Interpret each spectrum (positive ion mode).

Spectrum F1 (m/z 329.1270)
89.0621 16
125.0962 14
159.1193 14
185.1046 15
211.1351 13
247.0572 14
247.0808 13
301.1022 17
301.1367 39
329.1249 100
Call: Not annotated. RT 179 s.

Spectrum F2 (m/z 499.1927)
185.0981 8 C13H13O+
236.0353 10
253.1378 9
267.1543 24 C13H24NaO4+
301.1425 8
337.1026 100 C18H18NaO5+
338.1087 14
356.1266 8
407.1393 9
499.1950 40 C25H32NaO9+ precursor
Call: Tentative composition C25H32NaO9+. This ion alone may not settle the call. (p = 0.76). RT 178 s.

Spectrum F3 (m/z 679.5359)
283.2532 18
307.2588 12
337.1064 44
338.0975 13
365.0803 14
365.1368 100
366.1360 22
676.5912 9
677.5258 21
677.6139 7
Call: Ranked ion formulas (unconfirmed): C36H76N2O7P+ (score 0.15, explains 75%). RT 562 s.

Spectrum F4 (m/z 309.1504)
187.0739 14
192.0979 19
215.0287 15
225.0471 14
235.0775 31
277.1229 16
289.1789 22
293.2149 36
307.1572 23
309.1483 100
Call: Losses from the precursor: CH4O to 277.1229. RT 288 s.

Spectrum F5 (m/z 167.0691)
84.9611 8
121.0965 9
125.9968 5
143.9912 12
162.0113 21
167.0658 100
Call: Tentative composition C5H7N6O+. This scan alone may not settle the call. RT 47 s.

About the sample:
Organism: Homo sapiens
Mass spectrometer: maXis
Material: skin swab
Treatment: decomposition of donor body outdoors
Clinical group: deceased
Method: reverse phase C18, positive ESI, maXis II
Extract: 80% methanol
Data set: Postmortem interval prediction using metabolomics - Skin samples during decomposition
